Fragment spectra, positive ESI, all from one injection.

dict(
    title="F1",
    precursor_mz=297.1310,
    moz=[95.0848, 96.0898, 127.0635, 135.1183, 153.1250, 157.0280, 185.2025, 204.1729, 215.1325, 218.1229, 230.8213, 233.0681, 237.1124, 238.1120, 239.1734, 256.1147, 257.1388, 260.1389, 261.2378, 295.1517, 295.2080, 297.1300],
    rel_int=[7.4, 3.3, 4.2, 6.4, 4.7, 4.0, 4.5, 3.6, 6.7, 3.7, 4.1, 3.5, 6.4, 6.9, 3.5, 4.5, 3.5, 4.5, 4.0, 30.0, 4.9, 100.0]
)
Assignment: The ion is C13H22NaO6+. A better scan would help confirm this. Retention time: 4.4 min.

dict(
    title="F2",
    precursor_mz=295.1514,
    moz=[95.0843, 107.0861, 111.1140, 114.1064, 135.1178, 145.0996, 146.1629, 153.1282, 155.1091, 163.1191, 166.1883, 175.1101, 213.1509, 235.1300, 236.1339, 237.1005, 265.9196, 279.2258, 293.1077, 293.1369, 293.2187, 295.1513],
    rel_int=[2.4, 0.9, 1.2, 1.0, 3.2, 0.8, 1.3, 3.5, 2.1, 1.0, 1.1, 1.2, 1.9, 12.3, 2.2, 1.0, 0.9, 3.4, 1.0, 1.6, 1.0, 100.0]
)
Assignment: Best ion formula, uncertain: C14H24NaO5+. Retention time: 4.5 min.

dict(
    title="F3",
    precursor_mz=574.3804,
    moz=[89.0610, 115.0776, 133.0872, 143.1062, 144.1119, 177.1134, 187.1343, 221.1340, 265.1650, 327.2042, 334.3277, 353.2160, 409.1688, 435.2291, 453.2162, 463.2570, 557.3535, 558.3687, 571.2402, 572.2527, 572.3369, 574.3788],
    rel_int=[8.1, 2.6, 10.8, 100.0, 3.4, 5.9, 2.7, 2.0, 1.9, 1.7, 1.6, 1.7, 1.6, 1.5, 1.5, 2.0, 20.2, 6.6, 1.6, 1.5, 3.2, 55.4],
    label=["", "", "", "C8H15O2+", "", "", "", "", "", "", "", "", "", "", "", "", "C26H53O12+ loss of NH3", "", "", "", "", "C26H56NO12+ precursor"]
)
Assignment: Ion C26H56NO12+, likely [M+NH4]+ of C26H52O12; structure open. A better scan would help confirm this. Retention time: 4.5 min.
Chance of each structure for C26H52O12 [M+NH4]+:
  CCCCCC(=O)OCCOCCOCCOCCOCCOCCOCCOCCOCCOCCO (0.45)
  other (0.55)

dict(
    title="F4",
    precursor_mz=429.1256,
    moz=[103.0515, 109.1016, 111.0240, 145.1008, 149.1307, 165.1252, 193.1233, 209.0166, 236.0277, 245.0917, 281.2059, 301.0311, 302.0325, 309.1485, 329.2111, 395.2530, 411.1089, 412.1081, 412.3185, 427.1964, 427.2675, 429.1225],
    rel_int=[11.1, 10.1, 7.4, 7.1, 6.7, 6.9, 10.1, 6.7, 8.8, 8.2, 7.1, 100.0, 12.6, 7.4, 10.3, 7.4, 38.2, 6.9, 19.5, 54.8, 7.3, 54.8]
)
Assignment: Small ions: 145.1008 C11H13+, 109.1016 C8H13+. Retention time: 4.5 min.

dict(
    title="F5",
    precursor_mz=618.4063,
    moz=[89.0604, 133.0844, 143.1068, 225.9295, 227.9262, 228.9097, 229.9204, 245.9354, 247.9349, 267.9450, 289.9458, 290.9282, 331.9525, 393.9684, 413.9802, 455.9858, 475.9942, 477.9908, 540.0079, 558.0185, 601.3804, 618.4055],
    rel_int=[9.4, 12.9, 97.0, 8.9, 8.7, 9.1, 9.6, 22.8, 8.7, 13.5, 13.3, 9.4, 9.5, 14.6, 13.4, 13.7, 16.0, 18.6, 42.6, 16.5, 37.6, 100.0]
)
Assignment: Ion C28H60NO13+, likely [M+NH4]+ of C28H56O13; structure open. Retention time: 4.5 min.

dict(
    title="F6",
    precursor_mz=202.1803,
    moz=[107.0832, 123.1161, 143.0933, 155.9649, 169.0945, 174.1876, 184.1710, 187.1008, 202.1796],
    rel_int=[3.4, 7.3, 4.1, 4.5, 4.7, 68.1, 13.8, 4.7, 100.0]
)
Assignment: The ion is C11H24NO2+. Retention time: 4.5 min.

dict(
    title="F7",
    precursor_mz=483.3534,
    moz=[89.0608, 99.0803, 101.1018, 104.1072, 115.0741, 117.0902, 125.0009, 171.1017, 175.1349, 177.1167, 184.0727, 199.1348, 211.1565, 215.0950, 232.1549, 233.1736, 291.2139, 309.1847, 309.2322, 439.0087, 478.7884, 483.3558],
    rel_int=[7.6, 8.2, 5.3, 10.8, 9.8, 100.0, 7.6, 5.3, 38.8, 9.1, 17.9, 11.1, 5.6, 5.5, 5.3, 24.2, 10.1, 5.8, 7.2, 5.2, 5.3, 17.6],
    label=["", "C6H11O+", "", "", "", "C6H13O2+", "", "C9H15O3+", "", "", "C9H12O4+•", "", "", "", "", "C12H25O4+", "", "", "", "", "", "C24H51O9+ precursor"]
)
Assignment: [M+H]+ of C24H50O9, probably PPG (8), CC(O)COC(C)COC(C)COC(C)COC(C)COC(C)COC(C)COC(C)CO. Retention time: 4.5 min.
Chance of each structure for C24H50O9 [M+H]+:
  PPG (8), CC(O)COC(C)COC(C)COC(C)COC(C)COC(C)COC(C)COC(C)CO (0.83)
  CC(O)COC(C)COC(C)COC(C)COCC(C)OCC(C)OCC(C)OCC(C)O (0.04)
  other (0.13)

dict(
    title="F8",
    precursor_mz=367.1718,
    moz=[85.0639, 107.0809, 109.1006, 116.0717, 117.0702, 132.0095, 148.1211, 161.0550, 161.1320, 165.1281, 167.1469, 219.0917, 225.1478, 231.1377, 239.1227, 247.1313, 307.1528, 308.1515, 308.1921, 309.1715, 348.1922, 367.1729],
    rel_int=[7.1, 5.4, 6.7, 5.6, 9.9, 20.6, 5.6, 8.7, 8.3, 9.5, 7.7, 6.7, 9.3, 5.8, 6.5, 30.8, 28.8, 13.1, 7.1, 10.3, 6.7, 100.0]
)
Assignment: Best ion formula, uncertain: C17H28NaO7+. A better scan would help confirm this. Retention time: 4.5 min.

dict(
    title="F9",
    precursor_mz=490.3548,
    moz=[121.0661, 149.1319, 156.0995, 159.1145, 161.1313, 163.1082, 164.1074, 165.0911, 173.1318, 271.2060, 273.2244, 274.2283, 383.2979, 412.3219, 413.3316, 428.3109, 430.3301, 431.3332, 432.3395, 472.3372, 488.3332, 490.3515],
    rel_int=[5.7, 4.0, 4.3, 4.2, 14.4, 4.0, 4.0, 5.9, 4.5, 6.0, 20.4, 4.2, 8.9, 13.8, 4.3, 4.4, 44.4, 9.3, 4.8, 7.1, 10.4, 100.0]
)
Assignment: The ion is C29H48NO5+. A better scan would help confirm this. Retention time: 4.5 min.

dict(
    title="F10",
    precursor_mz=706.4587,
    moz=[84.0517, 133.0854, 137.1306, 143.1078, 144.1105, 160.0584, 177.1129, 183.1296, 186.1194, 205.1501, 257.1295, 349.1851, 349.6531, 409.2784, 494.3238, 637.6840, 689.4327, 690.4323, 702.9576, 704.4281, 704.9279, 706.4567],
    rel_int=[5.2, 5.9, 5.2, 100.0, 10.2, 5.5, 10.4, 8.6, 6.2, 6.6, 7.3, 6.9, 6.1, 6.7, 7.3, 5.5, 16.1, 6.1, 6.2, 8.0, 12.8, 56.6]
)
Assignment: Best ion formula, uncertain: C32H68NO15+. A better scan would help confirm this. Retention time: 4.6 min.

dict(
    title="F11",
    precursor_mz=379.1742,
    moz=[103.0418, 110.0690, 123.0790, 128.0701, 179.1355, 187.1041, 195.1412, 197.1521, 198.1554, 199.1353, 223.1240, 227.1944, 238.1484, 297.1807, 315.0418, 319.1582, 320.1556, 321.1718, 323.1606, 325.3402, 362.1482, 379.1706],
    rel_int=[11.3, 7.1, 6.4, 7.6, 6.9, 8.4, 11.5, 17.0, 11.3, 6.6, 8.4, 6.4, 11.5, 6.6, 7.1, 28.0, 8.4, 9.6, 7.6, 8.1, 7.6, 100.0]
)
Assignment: Best ion formula, uncertain: C18H28NaO7+. A better scan would help confirm this. Retention time: 4.6 min.

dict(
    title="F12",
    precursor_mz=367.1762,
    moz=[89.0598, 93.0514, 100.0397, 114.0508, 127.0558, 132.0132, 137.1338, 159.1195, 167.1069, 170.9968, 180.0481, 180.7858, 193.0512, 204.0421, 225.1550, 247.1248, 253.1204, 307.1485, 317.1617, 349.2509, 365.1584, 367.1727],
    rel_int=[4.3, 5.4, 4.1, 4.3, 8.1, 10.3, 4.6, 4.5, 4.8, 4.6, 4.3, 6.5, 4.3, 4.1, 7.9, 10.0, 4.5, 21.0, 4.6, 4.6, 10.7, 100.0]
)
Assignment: Best ion formula, uncertain: C19H27O7+. A better scan would help confirm this. Retention time: 4.6 min.

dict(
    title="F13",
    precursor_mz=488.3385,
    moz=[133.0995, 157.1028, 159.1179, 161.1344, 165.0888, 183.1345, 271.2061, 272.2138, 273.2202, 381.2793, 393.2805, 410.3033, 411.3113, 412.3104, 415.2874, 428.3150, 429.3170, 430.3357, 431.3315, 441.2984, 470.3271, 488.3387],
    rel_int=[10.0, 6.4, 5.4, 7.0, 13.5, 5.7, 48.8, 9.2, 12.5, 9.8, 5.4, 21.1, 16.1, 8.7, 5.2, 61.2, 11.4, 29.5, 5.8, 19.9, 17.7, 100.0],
    label=["", "", "", "", "", "", "C19H27O+", "C19H28O+•", "C19H29O+", "C26H37O2+", "C27H37O2+ loss of C2H9NO3", "C27H40NO2+ loss of C2H6O3", "C24H43O5+ loss of C5H3N", "", "", "C27H42NO3+ loss of C2H4O2", "", "", "", "C28H41O4+ loss of CH5NO", "C29H44NO4+ loss of H2O", "C29H46NO5+ precursor"]
)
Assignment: Ion C29H46NO5+, likely [M+H]+ of C29H45NO5; structure open. Retention time: 4.6 min.
Chance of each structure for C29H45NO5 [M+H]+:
  CC(=O)OC1CCC2(C)C(CCC3C2CCC2(C)C3CC3OC4(OCC(C)CC4=NO)C(C)C32)C1 (0.16)
  CC(=O)OC1CCC2(C)C(CCC3C2CCC2(C)C3CC3OC4(CC(C)CO4)C(=NO)C(C)C32)C1 (0.05)
  other (0.79)

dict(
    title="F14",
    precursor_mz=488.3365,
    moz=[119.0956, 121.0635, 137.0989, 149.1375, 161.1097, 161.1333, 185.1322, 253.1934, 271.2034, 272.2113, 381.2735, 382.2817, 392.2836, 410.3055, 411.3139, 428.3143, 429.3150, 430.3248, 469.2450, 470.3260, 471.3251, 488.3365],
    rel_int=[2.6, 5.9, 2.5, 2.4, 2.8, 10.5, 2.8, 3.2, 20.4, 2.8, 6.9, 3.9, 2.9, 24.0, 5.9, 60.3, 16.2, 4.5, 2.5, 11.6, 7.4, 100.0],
    label=["", "", "", "", "", "C12H17+", "C14H17+", "", "", "", "", "", "", "C27H40NO2+ loss of C2H6O3", "", "C27H42NO3+ loss of C2H4O2", "", "", "", "C29H44NO4+ loss of H2O", "", "C29H46NO5+ precursor"]
)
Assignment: The ion is C29H46NO5+. A better scan would help confirm this. Retention time: 4.6 min.

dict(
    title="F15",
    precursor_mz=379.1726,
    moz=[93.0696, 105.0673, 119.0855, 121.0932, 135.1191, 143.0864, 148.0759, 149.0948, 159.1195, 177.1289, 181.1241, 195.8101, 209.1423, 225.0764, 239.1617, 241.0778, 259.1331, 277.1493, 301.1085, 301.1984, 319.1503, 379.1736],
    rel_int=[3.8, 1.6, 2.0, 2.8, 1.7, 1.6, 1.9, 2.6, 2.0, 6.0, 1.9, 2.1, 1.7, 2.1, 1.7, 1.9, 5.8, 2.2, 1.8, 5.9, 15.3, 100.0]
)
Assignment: Best ion formula, uncertain: C18H28NaO7+. Retention time: 4.6 min.

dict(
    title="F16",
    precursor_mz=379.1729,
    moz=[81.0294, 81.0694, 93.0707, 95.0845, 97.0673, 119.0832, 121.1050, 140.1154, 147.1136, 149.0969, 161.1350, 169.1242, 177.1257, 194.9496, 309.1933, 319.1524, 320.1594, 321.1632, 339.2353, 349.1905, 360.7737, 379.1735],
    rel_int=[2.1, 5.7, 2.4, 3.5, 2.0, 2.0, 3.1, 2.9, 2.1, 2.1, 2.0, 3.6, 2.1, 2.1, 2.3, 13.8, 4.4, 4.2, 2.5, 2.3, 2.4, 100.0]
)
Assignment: Best ion formula, uncertain: C18H28NaO7+. Retention time: 4.7 min.

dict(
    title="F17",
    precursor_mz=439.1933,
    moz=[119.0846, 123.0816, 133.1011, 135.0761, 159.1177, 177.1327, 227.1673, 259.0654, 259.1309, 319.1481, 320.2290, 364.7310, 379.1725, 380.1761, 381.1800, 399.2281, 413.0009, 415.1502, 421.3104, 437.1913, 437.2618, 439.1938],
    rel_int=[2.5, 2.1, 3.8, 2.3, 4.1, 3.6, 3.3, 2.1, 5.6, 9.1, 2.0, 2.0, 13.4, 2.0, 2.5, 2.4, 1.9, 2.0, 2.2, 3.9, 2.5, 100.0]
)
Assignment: The ion is C20H32NaO9+. A better scan would help confirm this. Retention time: 4.7 min.

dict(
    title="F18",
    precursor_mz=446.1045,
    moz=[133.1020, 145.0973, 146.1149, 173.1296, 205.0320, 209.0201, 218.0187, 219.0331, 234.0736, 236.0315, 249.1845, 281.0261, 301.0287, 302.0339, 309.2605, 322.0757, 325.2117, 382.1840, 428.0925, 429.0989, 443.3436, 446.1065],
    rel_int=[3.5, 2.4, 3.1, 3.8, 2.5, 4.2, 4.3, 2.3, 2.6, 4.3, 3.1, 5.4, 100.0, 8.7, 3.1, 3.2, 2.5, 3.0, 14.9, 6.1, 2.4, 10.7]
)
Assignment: Neutral losses: H2O to 428.0925. Candidate ion formulas, none certain: C16H20N3O12+ (71% of fragment height). If right, neutral C16H19N3O12, [M+H]+. Assuming C16H20N3O12+: fragment formulas: 428.0925 C16H18N3O11+, 301.0287 C10H9N2O9+, 281.0261 C7H9N2O10+, 209.0201 C8H5N2O5+. Retention time: 4.7 min.

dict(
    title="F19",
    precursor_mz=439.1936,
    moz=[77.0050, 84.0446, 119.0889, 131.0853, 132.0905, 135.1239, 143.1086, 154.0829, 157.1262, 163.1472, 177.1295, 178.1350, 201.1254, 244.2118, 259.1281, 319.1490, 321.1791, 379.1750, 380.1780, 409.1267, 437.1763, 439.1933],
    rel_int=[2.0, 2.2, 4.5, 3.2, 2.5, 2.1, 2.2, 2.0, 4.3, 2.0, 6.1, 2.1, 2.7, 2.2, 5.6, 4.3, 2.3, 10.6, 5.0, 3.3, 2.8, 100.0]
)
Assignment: Best ion formula, uncertain: C20H32NaO9+. A better scan would help confirm this. Retention time: 4.7 min.

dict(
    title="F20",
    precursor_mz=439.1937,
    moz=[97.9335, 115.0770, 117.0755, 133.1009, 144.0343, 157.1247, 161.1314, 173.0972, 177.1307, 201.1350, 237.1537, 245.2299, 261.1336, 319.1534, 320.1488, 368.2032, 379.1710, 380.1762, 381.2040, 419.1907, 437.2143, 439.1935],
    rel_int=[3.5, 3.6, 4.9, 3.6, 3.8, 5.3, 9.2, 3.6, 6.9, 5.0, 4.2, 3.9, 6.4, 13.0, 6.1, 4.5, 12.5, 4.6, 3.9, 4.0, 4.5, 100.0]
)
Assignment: The ion is C20H32NaO9+. A better scan would help confirm this. Retention time: 4.7 min.

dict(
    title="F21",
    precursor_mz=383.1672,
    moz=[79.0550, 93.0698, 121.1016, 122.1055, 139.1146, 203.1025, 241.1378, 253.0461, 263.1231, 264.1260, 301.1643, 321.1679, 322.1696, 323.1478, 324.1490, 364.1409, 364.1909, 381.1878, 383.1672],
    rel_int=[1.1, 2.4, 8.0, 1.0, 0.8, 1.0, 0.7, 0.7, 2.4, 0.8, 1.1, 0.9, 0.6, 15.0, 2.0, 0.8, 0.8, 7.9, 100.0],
    label=["C6H7+", "C7H9+", "C9H13+", "", "", "", "", "", "", "", "C15H25O6+ loss of C2H3NaO2", "C16H26NaO5+ loss of CH2O3", "", "", "", "", "", "", "C17H28NaO8+ precursor"]
)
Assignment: Best ion formula, uncertain: C17H28NaO8+. A better scan would help confirm this. Retention time: 4.7 min.

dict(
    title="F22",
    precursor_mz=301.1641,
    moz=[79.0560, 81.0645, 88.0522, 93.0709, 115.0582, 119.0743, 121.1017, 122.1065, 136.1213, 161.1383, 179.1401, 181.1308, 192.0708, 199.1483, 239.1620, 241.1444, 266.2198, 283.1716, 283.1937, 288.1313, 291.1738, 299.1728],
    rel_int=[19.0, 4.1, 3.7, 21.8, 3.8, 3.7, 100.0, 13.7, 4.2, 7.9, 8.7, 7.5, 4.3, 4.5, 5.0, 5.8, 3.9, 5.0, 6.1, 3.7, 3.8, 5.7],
    label=["", "", "", "", "", "", "C9H13+", "", "", "", "", "", "", "", "", "C13H21O4+ loss of C2H4O2", "", "", "", "", "", ""]
)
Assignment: Best ion formula, uncertain: C15H25O6+. Retention time: 4.7 min.

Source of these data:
Organism or sample type: Homo sapiens
Mass spectrometer: maXis impact HD
This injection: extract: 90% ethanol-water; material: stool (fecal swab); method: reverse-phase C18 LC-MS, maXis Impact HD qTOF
Study: American Gut Phase 1 - Metabolomics
MassIVE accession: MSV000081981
